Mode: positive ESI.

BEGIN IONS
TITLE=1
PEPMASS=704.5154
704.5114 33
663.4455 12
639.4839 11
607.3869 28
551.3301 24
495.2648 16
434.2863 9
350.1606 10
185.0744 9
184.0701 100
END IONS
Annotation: Ion formula probably C38H75NO8P+. A better scan would help confirm this. Retention 776 s.

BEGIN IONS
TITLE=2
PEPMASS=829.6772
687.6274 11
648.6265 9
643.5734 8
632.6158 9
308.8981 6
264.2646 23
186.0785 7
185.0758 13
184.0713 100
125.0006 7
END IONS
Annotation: Likely formula C47H93N2O7P ([M+H]+, ion C47H94N2O7P+). Retention 798 s.
Fragment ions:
648.6265: C42H82NO3+ (C5H12NO4P lost)
643.5734: C39H80O4P+ (C8H14N2O3 lost)
632.6158: C45H78N+ (C2H16NO7P lost)
125.0006: C2H6O4P+

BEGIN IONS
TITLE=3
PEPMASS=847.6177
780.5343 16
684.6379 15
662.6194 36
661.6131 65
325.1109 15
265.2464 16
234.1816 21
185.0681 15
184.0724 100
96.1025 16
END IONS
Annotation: Tentatively the lipid PS 39:2 (C45H84NO10P, [M+NH4]+). Retention 802 s.
Fragment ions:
684.6379: C42H87NO3P+ (C3HNO7 lost)
662.6194: C39H85NO4P+ (C6H3NO6 lost)
185.0681: C4H14N2O4P+

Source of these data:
Study organism: Homo sapiens
Mass spectrometer: maXis
Preparation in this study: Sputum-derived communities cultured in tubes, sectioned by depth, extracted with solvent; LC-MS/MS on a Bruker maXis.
Material: sputum culture section
Treatment: tobramycin
Dataset: 3D WinCF Tubes
Keywords: cystic fibrosis
MassIVE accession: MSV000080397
